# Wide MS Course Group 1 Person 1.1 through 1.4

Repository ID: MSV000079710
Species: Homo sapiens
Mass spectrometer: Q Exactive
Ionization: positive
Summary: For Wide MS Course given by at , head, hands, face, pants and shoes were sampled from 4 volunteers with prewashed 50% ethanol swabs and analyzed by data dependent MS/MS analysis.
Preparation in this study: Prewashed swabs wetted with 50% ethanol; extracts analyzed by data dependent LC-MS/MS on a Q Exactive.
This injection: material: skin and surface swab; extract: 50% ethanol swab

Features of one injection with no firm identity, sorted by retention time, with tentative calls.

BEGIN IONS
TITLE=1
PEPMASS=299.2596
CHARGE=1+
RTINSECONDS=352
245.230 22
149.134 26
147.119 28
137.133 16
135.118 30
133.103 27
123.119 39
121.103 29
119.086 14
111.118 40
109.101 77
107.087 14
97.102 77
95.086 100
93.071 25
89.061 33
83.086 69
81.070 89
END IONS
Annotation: Best ion formula, uncertain: C18H35O3+. This scan alone may not settle the call.
Peaks:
- 81.070 C6H9+
- 83.086 C6H11+
- 93.071 C7H9+
- 95.086 C7H11+
- 97.102 C7H13+
- 107.087 C8H11+ loss of C10H24O3
- 109.101 C8H13+ loss of C10H22O3
- 119.086 C9H11+ loss of C9H24O3
- 137.133 C10H17+ loss of C8H18O3
Ranked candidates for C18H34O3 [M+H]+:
- 5-Ketostearic acid, CCCCCCCCCCCCCC(=O)CCCC(=O)O (0.37)
- none of these (0.63)

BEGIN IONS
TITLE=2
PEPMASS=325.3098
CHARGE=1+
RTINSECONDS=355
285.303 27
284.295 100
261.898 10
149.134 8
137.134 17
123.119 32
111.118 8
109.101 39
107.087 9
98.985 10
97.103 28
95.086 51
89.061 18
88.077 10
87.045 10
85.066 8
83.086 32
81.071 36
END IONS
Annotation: By mass alone: 109.101 C8H13+, 95.086 C7H11+, 88.077 C4H10NO+, 83.086 C6H11+, 81.071 C6H9+. No confident formula. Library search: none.

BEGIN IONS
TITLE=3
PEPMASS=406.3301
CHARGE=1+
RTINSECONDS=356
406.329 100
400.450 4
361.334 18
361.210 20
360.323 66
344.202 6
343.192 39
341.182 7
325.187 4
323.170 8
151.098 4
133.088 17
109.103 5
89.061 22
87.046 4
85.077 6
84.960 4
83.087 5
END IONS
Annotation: Ion formula C23H45NNaO3+; adduct and structure open. Another ion of the same compound would help confirm this.

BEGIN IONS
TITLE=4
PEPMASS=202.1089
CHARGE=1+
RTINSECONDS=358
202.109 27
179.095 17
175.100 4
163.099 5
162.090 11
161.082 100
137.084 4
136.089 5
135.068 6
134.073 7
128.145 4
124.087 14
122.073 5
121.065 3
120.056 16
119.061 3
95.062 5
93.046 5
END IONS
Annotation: Ion formula C10H12N5+; adduct and structure open. This scan alone may not settle the call.
Peaks:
- 120.056 C6H6N3+ loss of C4H6N2
- 124.087 C6H10N3+ loss of C4H2N2
- 161.082 C8H9N4+ loss of C2H3N
- 162.090 C8H10N4+•
- 163.099 C8H11N4+ loss of C2HN
- 202.109 C10H12N5+ precursor

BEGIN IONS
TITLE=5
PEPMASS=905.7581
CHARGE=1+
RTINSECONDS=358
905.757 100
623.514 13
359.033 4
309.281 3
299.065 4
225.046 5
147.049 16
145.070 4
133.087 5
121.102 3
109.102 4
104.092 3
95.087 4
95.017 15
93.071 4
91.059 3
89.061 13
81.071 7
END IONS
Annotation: By mass alone: 133.087 C6H13O3+, 121.102 C9H13+, 109.102 C8H13+. Commonly read as 133.087 (polyethylene glycol unit), though other structures fit. No confident formula. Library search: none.

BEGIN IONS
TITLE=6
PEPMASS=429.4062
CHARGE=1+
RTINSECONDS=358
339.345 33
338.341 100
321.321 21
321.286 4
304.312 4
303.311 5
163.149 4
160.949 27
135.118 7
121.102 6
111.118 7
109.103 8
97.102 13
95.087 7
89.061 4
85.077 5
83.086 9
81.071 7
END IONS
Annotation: By mass alone: 111.118 C8H15+, 97.102 C7H13+, 83.086 C6H11+, 81.071 C6H9+. No confident formula. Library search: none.

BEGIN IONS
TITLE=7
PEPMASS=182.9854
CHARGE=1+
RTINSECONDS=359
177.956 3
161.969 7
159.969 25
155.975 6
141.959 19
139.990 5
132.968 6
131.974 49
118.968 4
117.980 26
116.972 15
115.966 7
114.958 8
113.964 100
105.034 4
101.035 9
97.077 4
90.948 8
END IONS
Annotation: Likely inorganic or metal-containing ion.

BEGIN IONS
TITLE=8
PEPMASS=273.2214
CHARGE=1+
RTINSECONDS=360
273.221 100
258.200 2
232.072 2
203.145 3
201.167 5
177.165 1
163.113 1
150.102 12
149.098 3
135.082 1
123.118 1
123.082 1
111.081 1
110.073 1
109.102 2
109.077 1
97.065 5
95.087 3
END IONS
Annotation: Likely formula C19H28O ([M+H]+, ion C19H29O+).

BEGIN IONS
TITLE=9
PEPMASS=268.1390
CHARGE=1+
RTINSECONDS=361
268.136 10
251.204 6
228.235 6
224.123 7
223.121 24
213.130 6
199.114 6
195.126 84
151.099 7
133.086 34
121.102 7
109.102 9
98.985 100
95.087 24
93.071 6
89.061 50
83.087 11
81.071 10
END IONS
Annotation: Best ion formula, uncertain: C10H22NO7+. This spectrum alone may not be enough to confirm it. Some main peaks are unassigned, so the spectrum may be mixed.

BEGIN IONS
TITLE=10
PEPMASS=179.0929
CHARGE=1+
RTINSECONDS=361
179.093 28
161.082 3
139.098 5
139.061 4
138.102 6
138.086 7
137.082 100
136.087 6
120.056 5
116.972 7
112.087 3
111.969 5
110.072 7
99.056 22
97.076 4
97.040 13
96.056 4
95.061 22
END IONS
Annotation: Likely formula C8H10N4O ([M+H]+, ion C8H11N4O+).
Peaks:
- 95.061 C5H7N2+ loss of C3H4N2O
- 96.056 C4H6N3+ loss of C4H5NO
- 97.040 C4H5N2O+ loss of C4H6N2
- 99.056 C4H7N2O+ loss of C4H4N2
- 110.072 C5H8N3+ loss of C3H3NO
- 120.056 C6H6N3+ loss of C2H5NO
- 136.087 C7H10N3+ loss of HNCO
- 137.082 C6H9N4+ loss of C2H2O
- 179.093 C8H11N4O+ precursor

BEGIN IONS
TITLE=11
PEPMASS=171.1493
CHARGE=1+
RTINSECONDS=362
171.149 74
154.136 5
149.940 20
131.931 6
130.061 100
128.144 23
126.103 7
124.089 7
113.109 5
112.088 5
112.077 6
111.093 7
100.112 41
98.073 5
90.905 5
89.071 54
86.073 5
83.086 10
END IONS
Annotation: Best ion formula, uncertain: C9H19N2O+.

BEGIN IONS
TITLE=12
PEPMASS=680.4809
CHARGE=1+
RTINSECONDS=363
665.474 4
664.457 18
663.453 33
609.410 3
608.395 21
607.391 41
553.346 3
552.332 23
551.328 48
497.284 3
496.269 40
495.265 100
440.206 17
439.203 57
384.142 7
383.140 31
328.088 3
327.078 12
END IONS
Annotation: Ion formula C42H67NO4P+; adduct and structure open.

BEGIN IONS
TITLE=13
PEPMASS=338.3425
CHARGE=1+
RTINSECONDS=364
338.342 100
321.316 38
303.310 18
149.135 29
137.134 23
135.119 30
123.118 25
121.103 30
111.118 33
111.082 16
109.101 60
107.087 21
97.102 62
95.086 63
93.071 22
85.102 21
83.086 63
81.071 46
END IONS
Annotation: A weak lead: FA 22:1 amide, C22H43NO, [M+H]+.
Peaks:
- 83.086 C6H11+
- 85.102 C6H13+
- 95.086 C7H11+
- 97.102 C7H13+
- 107.087 C8H11+
- 109.101 C8H13+
- 321.316 C22H41O+ loss of NH3
- 338.342 C22H44NO+ precursor

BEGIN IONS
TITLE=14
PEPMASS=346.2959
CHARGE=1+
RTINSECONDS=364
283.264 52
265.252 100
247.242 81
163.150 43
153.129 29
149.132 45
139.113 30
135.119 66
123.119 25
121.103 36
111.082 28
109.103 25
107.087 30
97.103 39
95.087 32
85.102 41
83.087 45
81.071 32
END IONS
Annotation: By mass alone: 85.102 C6H13+. No confident formula. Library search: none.

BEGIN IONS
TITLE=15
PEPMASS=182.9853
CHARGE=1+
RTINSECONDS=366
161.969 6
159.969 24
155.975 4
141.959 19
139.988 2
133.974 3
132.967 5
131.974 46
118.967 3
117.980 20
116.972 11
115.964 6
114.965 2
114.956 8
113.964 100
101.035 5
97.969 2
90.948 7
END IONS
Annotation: Likely inorganic or metal-containing ion.

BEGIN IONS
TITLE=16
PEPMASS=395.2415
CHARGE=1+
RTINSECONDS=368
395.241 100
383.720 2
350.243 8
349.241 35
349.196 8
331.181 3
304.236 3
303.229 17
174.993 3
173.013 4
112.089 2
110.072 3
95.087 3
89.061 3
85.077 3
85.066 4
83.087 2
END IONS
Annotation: By mass alone: 95.087 C7H11+, 89.061 C4H9O2+, 85.066 C5H9O+. No confident formula. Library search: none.

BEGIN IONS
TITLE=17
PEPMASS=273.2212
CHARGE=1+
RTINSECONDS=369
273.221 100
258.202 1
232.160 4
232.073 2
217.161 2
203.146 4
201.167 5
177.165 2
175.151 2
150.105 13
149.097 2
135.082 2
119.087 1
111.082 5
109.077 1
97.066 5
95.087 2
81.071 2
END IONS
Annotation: Likely formula C19H28O ([M+H]+, ion C19H29O+).

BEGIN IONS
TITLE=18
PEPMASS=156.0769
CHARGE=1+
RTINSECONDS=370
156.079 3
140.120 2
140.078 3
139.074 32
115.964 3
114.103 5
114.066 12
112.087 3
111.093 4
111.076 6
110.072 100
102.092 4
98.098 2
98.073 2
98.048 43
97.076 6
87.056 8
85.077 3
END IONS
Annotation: [M+H]+ of C6H9N3O2, probably histidine, NC(Cc1c[nH]cn1)C(=O)O.
Peaks:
- 87.056 C3H7N2O+ loss of C3H3NO
- 97.076 C5H9N2+ loss of CHNO2
- 110.072 C5H8N3+ histidine immonium
- 114.066 C4H8N3O+ loss of C2H2O
- 139.074 C6H9N3O+•
Ranked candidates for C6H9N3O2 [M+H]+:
- histidine, NC(Cc1c[nH]cn1)C(=O)O (0.75)
- none of these (0.25)

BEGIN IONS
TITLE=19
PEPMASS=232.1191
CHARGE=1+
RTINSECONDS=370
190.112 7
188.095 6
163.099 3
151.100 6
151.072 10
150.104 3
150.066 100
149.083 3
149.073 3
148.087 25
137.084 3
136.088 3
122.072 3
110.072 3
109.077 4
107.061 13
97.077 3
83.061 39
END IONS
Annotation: Tentative formulas, best first: C11H14N5O+, score 0.83. If right, neutral C11H13N5O, [M+H]+. If C11H14N5O+: fragment formulas: 188.095 C9H10N5+, 150.066 C7H8N3O+, 148.087 C8H10N3+, 107.061 C6H7N2+, 83.061 C4H7N2+. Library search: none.

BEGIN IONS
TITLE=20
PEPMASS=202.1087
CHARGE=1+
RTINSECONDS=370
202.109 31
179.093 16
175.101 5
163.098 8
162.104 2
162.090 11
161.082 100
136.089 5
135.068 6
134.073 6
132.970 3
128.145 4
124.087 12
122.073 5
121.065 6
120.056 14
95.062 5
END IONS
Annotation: Ion formula C10H12N5+; adduct and structure open. This scan alone may not settle the call.
Peaks:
- 95.062 C5H7N2+ loss of C5H5N3
- 120.056 C6H6N3+ loss of C4H6N2
- 124.087 C6H10N3+ loss of C4H2N2
- 161.082 C8H9N4+ loss of C2H3N
- 163.098 C8H11N4+ loss of C2HN
- 202.109 C10H12N5+ precursor

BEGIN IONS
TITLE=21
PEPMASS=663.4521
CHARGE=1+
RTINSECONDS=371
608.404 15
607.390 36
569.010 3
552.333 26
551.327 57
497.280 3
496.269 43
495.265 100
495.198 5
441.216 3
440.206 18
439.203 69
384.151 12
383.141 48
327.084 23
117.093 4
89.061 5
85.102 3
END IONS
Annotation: Ion formula C42H64O4P+; adduct and structure open. This scan alone may not settle the call.

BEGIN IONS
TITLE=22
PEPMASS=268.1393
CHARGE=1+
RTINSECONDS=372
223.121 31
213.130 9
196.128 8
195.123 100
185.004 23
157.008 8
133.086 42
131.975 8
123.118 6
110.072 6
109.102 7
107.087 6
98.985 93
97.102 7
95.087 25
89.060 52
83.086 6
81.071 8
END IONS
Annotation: Best ion formula, uncertain: C10H22NO7+. This spectrum alone may not be enough to confirm it.
Peaks:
- 81.071 C6H9+ loss of C4H13NO7
- 83.086 C6H11+ loss of C4H11NO7
- 89.060 C4H9O2+ loss of C6H13NO5
- 97.102 C7H13+ loss of C3H9NO7
- 107.087 C8H11+ loss of C2H11NO7
- 109.102 C8H13+ loss of C2H9NO7
- 123.118 C9H15+ loss of CH7NO7
- 133.086 C6H13O3+ loss of C4H9NO4
- 195.123 C8H19O5+ loss of C2H3NO2

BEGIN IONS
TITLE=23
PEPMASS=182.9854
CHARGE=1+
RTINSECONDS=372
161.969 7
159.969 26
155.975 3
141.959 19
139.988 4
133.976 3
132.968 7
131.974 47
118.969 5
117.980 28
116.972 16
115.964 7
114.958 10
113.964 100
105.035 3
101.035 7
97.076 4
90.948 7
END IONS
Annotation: Likely inorganic or metal-containing ion.

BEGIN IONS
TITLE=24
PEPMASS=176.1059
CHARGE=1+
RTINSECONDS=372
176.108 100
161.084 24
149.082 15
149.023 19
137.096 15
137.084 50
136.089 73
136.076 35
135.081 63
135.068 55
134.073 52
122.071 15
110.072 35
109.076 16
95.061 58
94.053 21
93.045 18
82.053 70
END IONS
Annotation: By mass alone: 136.076 C8H10NO+, 135.081 C9H11O+, 122.071 C6H8N3+, 110.072 C5H8N3+, 109.076 C6H9N2+. Commonly read as 136.076 (tyrosine immonium), 110.072 (histidine immonium), though other structures fit. No confident formula. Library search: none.

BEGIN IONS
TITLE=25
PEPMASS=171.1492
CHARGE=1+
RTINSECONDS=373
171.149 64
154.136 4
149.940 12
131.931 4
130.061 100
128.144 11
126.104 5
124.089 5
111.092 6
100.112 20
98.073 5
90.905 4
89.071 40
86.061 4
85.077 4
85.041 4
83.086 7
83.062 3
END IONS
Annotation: Best ion formula, uncertain: C9H19N2O+.
